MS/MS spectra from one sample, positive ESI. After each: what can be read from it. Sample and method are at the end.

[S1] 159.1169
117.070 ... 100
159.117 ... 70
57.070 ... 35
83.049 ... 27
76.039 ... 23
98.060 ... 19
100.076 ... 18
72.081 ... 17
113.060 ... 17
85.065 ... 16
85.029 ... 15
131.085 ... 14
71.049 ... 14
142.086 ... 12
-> Composition C12H15+; not identified further. May be an in-source fragment. Observed at 5 s.

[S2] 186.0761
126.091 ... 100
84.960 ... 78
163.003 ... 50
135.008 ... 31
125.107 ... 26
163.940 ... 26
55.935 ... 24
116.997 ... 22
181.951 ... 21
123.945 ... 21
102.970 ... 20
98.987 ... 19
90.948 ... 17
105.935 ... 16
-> Composition C8H12NO4+; not identified further. This scan alone may not settle the call. Some main peaks are unassigned, so the spectrum may be mixed. Observed at 8 s.

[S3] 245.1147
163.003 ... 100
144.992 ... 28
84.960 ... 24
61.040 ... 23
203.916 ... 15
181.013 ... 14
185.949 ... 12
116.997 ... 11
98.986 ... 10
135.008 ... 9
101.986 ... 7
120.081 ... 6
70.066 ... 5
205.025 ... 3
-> Fragments with one fitting formula: 120.081 C8H10N+, 70.066 C4H8N+. Observed at 14 s.

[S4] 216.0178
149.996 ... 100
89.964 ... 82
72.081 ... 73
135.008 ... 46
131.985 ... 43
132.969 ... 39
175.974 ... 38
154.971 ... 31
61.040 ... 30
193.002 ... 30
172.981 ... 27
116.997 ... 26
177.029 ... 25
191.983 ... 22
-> Unassigned. Observed at 85 s.

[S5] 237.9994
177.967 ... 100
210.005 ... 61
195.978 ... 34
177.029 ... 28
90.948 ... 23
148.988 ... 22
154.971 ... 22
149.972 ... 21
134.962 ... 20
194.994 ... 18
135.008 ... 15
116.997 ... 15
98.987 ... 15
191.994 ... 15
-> Reads as inorganic or metal-containing ion. Estimated probability 0.80. Observed at 110 s.

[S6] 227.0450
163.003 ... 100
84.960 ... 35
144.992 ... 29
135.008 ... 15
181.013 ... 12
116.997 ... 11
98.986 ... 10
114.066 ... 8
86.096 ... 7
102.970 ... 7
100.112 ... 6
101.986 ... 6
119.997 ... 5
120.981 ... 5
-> Unassigned. Observed at 121 s.

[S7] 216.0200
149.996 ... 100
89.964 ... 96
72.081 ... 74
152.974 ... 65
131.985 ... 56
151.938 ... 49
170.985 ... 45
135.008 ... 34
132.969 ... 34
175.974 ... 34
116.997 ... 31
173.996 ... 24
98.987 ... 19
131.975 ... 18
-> Reads as inorganic or metal-containing ion. Estimated probability 0.80. Observed at 122 s.

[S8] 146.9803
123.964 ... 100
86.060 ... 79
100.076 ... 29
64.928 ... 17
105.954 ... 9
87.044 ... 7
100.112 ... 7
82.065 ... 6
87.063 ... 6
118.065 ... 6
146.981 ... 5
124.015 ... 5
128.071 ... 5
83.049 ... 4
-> Unknown. Observed at 132 s.

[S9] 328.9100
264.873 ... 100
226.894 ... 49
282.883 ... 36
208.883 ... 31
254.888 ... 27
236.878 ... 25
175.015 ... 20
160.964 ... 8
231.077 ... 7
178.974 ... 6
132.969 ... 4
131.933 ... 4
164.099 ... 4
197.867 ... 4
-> Reads as inorganic or metal-containing ion. Estimated probability 0.80. Observed at 136 s.

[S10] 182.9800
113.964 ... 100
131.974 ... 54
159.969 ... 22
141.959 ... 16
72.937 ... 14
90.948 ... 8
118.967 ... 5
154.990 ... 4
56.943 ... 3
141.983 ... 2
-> Reads as inorganic or metal-containing ion. Estimated probability 0.80. Observed at 139 s.

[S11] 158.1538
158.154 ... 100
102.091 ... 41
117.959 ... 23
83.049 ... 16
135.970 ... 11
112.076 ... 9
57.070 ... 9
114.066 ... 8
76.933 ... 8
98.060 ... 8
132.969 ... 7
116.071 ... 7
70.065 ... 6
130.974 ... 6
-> Ion C9H20NO+, likely [M+H]+ of C9H19NO; structure open. Observed at 139 s.

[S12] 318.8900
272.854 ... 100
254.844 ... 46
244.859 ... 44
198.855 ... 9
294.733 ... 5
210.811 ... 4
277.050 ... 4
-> Reads as inorganic or metal-containing ion. Estimated probability 0.80. Observed at 140 s.

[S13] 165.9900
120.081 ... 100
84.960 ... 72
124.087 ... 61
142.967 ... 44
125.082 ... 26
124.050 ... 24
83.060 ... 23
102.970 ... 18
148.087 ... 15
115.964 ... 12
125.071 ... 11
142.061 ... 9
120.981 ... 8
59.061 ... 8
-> No annotation. Observed at 140 s.

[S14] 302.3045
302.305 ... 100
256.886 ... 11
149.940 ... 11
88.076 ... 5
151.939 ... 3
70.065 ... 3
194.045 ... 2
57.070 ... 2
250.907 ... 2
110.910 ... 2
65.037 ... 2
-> Best ion formula, uncertain: C18H40NO2+. Observed at 143 s.

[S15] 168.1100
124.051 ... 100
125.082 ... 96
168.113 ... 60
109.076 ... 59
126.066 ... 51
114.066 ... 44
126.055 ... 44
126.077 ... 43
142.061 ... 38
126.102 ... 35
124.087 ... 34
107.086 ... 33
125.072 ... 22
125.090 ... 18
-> Fragments with one fitting formula: 126.102 C6H12N3+, 125.082 C5H9N4+, 124.087 C6H10N3+. Observed at 153 s.

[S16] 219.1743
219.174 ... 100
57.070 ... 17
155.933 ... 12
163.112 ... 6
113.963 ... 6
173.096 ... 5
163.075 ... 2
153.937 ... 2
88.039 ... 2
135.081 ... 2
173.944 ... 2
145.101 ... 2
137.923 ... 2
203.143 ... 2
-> Composition C15H23O+; not identified further. Observed at 155 s.

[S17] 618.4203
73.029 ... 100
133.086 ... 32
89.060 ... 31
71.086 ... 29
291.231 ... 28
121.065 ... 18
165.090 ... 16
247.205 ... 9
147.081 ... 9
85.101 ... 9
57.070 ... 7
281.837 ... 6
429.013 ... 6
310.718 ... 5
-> Best ion formula, uncertain: C32H60NO10+. Estimated probability 0.63. Observed at 159 s.
Structure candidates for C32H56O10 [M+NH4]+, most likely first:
- CCCCCCCCCc1ccc(OCCOCCOCCOCCOCCOCCOCCOCCOC=O)cc1 (in silico): 10%
- CCCCCCCCCc1ccc(OCCOCCOCCOCCOCCOCCOCCOCCC(=O)O)cc1: 4%
- other: 86%
Peaks:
- 291.231 C19H31O2+
- 247.205 C17H27O+
- 165.090 C10H13O2+
- 147.081 C10H11O+
- 133.086 C6H13O3+
- 121.065 C8H9O+
- 89.060 C4H9O2+
- 85.101 C6H13+
- 73.029 C3H5O2+
- 71.086 C5H11+
- 57.070 C4H9+

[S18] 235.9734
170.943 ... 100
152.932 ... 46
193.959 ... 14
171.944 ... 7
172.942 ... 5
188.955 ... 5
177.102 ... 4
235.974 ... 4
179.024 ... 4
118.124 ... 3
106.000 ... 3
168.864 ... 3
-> Reads as inorganic or metal-containing ion. Estimated probability 0.80. Observed at 163 s.

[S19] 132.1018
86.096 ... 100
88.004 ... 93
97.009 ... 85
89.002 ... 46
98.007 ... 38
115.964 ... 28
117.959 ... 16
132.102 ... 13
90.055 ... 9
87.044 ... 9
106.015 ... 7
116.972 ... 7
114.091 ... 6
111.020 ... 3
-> Ion C6H14NO2+, likely [M+H]+ of C6H13NO2; structure open. Some main peaks are unassigned, so the spectrum may be mixed. Observed at 168 s.

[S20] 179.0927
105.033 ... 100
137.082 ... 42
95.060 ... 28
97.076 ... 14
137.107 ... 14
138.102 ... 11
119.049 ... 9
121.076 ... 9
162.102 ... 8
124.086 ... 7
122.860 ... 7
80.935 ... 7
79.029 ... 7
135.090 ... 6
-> Best ion formula, uncertain: C8H11N4O+. This scan alone may not settle the call. Estimated probability 0.81. Observed at 179 s.
Peaks:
- 137.082 C6H9N4+
- 124.086 C6H10N3+
- 121.076 C7H9N2+
- 97.076 C5H9N2+
- 95.060 C5H7N2+
- 79.029 C4H3N2+

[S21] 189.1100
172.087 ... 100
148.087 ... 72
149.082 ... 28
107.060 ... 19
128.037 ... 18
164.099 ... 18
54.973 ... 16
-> Fragments with one fitting formula: 107.060 C6H7N2+. Observed at 181 s.

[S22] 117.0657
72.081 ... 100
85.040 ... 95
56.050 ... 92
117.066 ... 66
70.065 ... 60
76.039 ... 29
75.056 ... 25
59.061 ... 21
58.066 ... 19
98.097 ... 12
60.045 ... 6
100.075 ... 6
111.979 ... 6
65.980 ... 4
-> Ion C4H9N2O2+, likely [M+H]+ of C4H8N2O2; structure open. Estimated probability 0.95. Observed at 189 s.
Peaks:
- 117.066 C4H9N2O2+ (precursor)
- 85.040 C3H5N2O+
- 76.039 C2H6NO2+
- 75.056 C2H7N2O+
- 60.045 C2H6NO+
- 59.061 C2H7N2+
- 58.066 C3H8N+
- 56.050 C3H6N+

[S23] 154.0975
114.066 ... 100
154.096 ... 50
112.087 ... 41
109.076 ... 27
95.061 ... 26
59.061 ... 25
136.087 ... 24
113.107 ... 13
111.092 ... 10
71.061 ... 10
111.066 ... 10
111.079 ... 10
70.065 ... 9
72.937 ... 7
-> Tentatively N-Acetylhistamine, CC(=O)NCCc1c[nH]cn1 (C7H11N3O, [M+H]+). Estimated probability 0.58. Observed at 191 s.
Structure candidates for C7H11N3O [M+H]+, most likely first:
- N-Acetylhistamine, CC(=O)NCCc1c[nH]cn1: 58%
- other: 42%
Peaks:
- 154.096 C7H12N3O+ (precursor)
- 136.087 C7H10N3+
- 114.066 C4H8N3O+
- 112.087 C5H10N3+
- 111.092 C6H11N2+
- 109.076 C6H9N2+
- 95.061 C5H7N2+
- 71.061 C3H7N2+
- 70.065 C4H8N+
- 59.061 C2H7N2+

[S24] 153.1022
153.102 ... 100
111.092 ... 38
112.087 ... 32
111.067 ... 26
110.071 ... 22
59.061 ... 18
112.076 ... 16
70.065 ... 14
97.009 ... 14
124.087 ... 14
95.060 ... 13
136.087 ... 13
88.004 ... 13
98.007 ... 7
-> Best ion formula, uncertain: C8H13N2O+. Observed at 191 s.

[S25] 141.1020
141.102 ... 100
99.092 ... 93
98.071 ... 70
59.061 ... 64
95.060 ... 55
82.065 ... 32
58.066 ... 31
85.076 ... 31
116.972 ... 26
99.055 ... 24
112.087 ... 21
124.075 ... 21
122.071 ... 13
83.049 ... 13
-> Ion C7H13N2O+, likely [M+H]+ of C7H12N2O; structure open. Estimated probability 0.76. Observed at 196 s.
Peaks:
- 141.102 C7H13N2O+ (precursor)
- 124.075 C7H10NO+
- 99.092 C5H11N2+
- 99.055 C4H7N2O+
- 95.060 C5H7N2+
- 85.076 C4H9N2+
- 83.049 C5H7O+
- 82.065 C5H8N+
- 59.061 C2H7N2+
- 58.066 C3H8N+

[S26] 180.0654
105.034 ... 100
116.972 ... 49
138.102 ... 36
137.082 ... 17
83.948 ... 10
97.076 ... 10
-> Composition C9H10NO3+; not identified further. Observed at 200 s.

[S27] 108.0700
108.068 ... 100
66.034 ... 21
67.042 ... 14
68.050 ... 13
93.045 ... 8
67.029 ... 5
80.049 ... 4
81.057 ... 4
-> Fragments with one fitting formula: 93.045 C5H5N2+, 80.049 C5H6N+, 68.050 C4H6N+, 67.029 C3H3N2+, 66.034 C4H4N+. Observed at 208 s.

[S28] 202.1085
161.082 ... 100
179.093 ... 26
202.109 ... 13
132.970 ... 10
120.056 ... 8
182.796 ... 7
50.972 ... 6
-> Composition C10H12N5+; not identified further. This scan alone may not settle the call. Estimated probability 0.97. Observed at 260 s.
Peaks:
- 202.109 C10H12N5+ (precursor)
- 161.082 C8H9N4+
- 120.056 C6H6N3+

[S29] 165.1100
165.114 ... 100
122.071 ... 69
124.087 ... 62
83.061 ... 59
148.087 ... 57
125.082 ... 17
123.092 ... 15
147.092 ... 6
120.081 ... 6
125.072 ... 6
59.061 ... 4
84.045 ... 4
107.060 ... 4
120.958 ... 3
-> Possibly a dimer of the ion at 83.061. Fragments with one fitting formula: 83.061 C4H7N2+, 59.061 C2H7N2+. Observed at 275 s.

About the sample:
Instrument: Q Exactive
Method: C18 RP-UHPLC positive mode, Q Exactive
Run type: blank
Data set: SEED Grants - - Urine
Keywords: GNPS, Urine, SEED Grants, Metabolomics
Repository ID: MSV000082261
